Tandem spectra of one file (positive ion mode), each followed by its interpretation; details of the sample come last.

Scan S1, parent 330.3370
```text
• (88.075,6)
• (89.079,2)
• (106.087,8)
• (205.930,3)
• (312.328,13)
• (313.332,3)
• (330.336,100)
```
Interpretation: Composition C20H44NO2+; not identified further. This scan alone may not settle the call. Retention time: 7.2 min.

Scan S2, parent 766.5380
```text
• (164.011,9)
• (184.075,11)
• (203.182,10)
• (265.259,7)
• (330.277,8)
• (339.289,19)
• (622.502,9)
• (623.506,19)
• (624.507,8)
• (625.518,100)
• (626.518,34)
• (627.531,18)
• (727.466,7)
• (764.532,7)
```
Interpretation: Composition C43H77NO8P+; not identified further. Retention time: 7.7 min.

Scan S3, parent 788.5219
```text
• (163.146,5)
• (164.010,14)
• (184.074,100)
• (605.547,6)
• (606.545,6)
• (625.525,5)
• (626.541,5)
• (647.498,12)
• (648.501,6)
• (649.516,9)
• (651.533,6) (C41H72NaO4+)
• (785.485,6)
• (786.482,6)
• (788.521,8) (C43H76NNaO8P+ (precursor))
```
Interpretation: Ion formula probably C43H76NNaO8P+. Retention time: 7.9 min.

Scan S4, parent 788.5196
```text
• (164.008,13) (C2H8NNaO4P+)
• (184.074,100)
• (185.077,10)
• (186.079,6)
• (195.002,19) (C3H9NaO6P+)
• (605.545,6)
• (647.501,21) (C41H68NaO4+)
• (649.514,8)
• (651.525,9)
• (652.557,6)
• (745.472,6)
• (785.482,8)
• (786.511,8)
• (788.516,12)
```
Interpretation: Ion formula probably C43H76NNaO8P+. Retention time: 8.0 min.

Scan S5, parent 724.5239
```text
• (83.085,6) (C6H11+)
• (95.088,7)
• (135.004,6)
• (159.120,6)
• (184.074,45)
• (304.267,7)
• (335.254,6)
• (336.260,6)
• (337.272,16) (C21H37O3+)
• (338.279,7)
• (583.503,7)
• (587.502,100) (C38H67O4+)
• (588.507,31)
• (666.479,8)
```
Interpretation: Ion formula probably C41H75NO7P+. Class: Glycerophospholipids. Retention time: 8.2 min.

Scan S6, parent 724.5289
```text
• (83.085,5) (C6H11+)
• (95.086,9) (C7H11+)
• (107.086,5) (C8H11+)
• (121.098,6)
• (184.072,46)
• (274.095,5)
• (335.262,5)
• (337.274,10) (C21H37O3+)
• (583.514,5)
• (584.515,8) (C35H71NO3P+)
• (587.502,100) (C38H67O4+)
• (588.509,24) (C34H71NO4P+)
```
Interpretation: Ion formula probably C41H75NO7P+. Class: Glycerophospholipids. Retention time: 8.2 min.

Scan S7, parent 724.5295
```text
• (95.084,6)
• (161.131,9)
• (184.074,33)
• (327.298,5)
• (335.254,16)
• (337.274,13) (C21H37O3+)
• (338.273,6)
• (467.376,5)
• (521.452,8)
• (583.504,7)
• (584.507,10) (C38H66NO3+)
• (587.503,100) (C38H67O4+)
• (588.505,28)
```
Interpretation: Ion formula probably C41H75NO7P+. Class: Glycerophospholipids. Retention time: 8.3 min.

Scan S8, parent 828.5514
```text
• (184.074,32)
• (239.237,6) (C16H31O+)
• (261.223,5)
• (573.488,100)
• (574.492,13)
• (645.484,5)
• (769.479,4) (C43H71NaO8P+ loss of C3H9N)
• (828.551,5) (C46H80NNaO8P+ (precursor))
```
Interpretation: Probably PC 38:6, C46H80NO8P, as [M+Na]+. This ion alone may not settle the call. Retention time: 9.0 min.

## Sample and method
Mass spectrometer: maXis
This injection: blank injection
Study design: Untargeted metabolomics of food samples from a human diet study, extracted with ethanol and analysed by LC-MS on a QTOF instrument.
Sample metadata: extract: ethanol; material: food; method: C18 RP-UPLC, Bruker maXis Impact QTOF
Dataset: ONR - Human Diet - QTOF
Accession: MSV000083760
